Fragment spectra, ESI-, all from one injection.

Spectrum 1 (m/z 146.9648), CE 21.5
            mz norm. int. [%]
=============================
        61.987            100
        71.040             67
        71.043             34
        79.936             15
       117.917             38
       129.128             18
Likely inorganic or metal-containing ion. A better scan would help confirm this. Confidence 0.77. The spectrum may be mixed. Retention time: 32.8 min.

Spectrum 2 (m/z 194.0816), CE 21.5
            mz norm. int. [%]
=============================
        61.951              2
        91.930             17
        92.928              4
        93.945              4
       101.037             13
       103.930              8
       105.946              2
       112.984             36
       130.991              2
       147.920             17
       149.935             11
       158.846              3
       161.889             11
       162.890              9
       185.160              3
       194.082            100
Likely inorganic or metal-containing ion. A better scan would help confirm this. Confidence 0.78. The spectrum may be mixed. Retention time: 32.8 min.

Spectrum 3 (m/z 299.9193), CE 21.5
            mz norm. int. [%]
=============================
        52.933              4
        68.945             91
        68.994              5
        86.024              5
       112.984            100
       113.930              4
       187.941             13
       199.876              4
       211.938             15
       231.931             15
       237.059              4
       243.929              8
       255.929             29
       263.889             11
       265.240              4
Likely inorganic or metal-containing ion. Confidence 0.80. Retention time: 32.8 min.

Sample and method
Organism: Solanum lycopersicum
MS platform: Thermo Q Exactive Plus Orbitrap
Preparation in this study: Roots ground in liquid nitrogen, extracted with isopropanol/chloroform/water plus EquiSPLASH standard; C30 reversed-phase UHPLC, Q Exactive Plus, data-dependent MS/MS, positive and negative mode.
Run details: material: roots; treatment: control (no waterlogging); method: C30 reversed phase, negative mode; extract: isopropanol/chloroform/methanol lipid extraction; strain: Moneymaker
Project: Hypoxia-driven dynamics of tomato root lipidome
